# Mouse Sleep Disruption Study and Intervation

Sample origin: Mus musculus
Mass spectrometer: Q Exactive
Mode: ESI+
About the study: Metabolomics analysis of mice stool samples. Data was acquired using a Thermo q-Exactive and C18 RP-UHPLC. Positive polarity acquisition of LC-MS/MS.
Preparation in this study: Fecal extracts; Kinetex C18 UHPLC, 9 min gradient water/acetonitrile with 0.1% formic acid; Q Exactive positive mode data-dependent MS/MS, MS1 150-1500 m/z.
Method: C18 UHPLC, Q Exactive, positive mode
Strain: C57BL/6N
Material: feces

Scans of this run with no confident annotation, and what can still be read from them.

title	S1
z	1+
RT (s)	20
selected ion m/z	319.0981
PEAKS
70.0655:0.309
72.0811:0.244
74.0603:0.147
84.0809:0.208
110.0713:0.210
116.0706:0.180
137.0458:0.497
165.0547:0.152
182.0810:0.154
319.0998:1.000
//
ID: Low-mass fragments fit 116.0706 C5H10NO2+, 84.0809 C5H10N+, 74.0603 C3H8NO+, 72.0811 C4H10N+, 70.0655 C4H8N+. Tentative formulas, best first: C11H20N4O3PS+ 0.08. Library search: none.

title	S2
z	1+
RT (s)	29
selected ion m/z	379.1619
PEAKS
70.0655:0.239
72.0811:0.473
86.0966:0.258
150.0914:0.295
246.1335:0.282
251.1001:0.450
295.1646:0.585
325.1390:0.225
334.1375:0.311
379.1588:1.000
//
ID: Low-mass fragments fit 86.0966 C5H12N+, 72.0811 C4H10N+, 70.0655 C4H8N+. Tentative formulas, best first: C17H23N4O6+ 0.28. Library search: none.

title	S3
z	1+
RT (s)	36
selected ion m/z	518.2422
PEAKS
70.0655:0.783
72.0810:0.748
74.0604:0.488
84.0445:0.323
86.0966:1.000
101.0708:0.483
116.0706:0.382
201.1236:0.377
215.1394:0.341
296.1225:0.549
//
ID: Low-mass fragments fit 116.0706 C5H10NO2+, 101.0708 C4H9N2O+, 86.0966 C5H12N+, 84.0445 C4H6NO+, 74.0604 C3H8NO+, 72.0810 C4H10N+, 70.0655 C4H8N+. No formula scored well. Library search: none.

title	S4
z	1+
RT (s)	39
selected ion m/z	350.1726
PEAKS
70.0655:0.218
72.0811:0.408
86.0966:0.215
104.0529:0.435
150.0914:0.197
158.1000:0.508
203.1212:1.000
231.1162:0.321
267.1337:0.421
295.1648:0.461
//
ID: Low-mass fragments fit 86.0966 C5H12N+, 72.0811 C4H10N+, 70.0655 C4H8N+. No formula scored well. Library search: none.

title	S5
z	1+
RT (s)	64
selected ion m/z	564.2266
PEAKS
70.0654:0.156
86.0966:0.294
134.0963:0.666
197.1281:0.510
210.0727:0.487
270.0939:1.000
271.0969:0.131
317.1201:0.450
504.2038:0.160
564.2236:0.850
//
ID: Precursor loses C2H4O2 to 504.2038. Low-mass fragments fit 134.0963 C9H12N+, 86.0966 C5H12N+, 70.0654 C4H8N+. No formula scored well. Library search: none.

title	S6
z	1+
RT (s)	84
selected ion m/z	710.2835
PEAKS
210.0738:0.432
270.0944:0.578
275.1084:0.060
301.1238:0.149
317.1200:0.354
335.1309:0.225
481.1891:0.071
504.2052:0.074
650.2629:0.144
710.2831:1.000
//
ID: Precursor loses C2H4O2 to 650.2629. Tentative formulas, best first: C30H48NO18+ 0.23. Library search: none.

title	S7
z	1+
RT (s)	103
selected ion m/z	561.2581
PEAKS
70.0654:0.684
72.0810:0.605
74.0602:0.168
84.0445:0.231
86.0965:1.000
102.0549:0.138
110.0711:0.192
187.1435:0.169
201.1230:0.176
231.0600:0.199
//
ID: Best ion formula, uncertain: C23H38N5O11+. What was isolated is the M+1 isotope of that ion.

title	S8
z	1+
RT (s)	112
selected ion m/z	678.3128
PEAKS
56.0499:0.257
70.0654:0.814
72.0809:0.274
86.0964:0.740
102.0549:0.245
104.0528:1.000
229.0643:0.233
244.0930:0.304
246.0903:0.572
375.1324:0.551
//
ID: Low-mass fragments fit 102.0549 C4H8NO2+, 86.0964 C5H12N+, 72.0809 C4H10N+, 70.0654 C4H8N+, 56.0499 C3H6N+. No formula scored well. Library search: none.

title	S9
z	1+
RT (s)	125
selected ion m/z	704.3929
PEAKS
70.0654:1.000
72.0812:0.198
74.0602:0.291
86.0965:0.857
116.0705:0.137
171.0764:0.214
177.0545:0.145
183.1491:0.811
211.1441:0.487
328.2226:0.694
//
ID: Low-mass fragments fit 116.0705 C5H10NO2+, 86.0965 C5H12N+, 74.0602 C3H8NO+, 72.0812 C4H10N+, 70.0654 C4H8N+. No formula scored well. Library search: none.

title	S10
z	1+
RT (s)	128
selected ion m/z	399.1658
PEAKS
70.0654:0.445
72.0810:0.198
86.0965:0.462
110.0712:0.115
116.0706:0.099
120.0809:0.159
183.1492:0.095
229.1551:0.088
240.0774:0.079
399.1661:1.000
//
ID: Best ion formula, uncertain: C20H23N4O5+.
Assigned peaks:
  70.0654: C4H8N+
  72.0810: C4H10N+
  86.0965: C5H12N+
  110.0712: C5H8N3+
  116.0706: C5H10NO2+
  120.0809: C8H10N+
  240.0774: C13H10N3O2+
  399.1661: C20H23N4O5+ precursor

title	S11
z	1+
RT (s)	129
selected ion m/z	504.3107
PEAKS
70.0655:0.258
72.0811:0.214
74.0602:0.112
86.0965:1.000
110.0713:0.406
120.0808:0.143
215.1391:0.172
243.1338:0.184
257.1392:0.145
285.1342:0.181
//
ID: Low-mass fragments fit 120.0808 C8H10N+, 86.0965 C5H12N+, 74.0602 C3H8NO+, 72.0811 C4H10N+, 70.0655 C4H8N+. No formula scored well. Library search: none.

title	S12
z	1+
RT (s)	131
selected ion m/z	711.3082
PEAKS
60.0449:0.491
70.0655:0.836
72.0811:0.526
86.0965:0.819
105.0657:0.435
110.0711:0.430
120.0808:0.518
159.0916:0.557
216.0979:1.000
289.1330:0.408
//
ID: Best ion formula, uncertain: C33H43N8O10+.
Chance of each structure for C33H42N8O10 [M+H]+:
  0.18 NC(=O)CCC(NC(=O)C(CO)NC(=O)C(Cc1ccccc1)NC(=O)C(N)Cc1c[nH]c2ccccc12)C(=O)NCC(=O)NC(CO)C(=O)O (in silico)
  0.82 not listed
Assigned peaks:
  60.0449: C2H6NO+
  70.0655: C4H8N+
  72.0811: C4H10N+
  86.0965: C5H12N+
  105.0657: C3H9N2O2+
  110.0711: C5H8N3+
  120.0808: C8H10N+
  159.0916: C10H11N2+
  289.1330: C19H17N2O+

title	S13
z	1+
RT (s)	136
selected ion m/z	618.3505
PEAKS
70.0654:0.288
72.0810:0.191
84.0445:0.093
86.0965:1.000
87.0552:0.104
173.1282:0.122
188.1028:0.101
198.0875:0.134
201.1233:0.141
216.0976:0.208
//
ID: Low-mass fragments fit 87.0552 C3H7N2O+, 86.0965 C5H12N+, 84.0445 C4H6NO+, 72.0810 C4H10N+, 70.0654 C4H8N+. No formula scored well. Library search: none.

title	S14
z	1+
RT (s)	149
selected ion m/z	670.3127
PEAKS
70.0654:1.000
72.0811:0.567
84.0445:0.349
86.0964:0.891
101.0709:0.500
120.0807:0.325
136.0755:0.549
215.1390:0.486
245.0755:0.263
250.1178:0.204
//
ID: Low-mass fragments fit 120.0807 C8H10N+, 101.0709 C4H9N2O+, 86.0964 C5H12N+, 84.0445 C4H6NO+, 72.0811 C4H10N+, 70.0654 C4H8N+. No formula scored well. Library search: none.

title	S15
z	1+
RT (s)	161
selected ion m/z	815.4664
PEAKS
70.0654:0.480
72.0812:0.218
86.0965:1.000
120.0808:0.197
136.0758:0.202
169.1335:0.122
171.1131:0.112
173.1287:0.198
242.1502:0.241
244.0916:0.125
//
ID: Low-mass fragments fit 120.0808 C8H10N+, 86.0965 C5H12N+, 72.0812 C4H10N+, 70.0654 C4H8N+. No formula scored well. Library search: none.
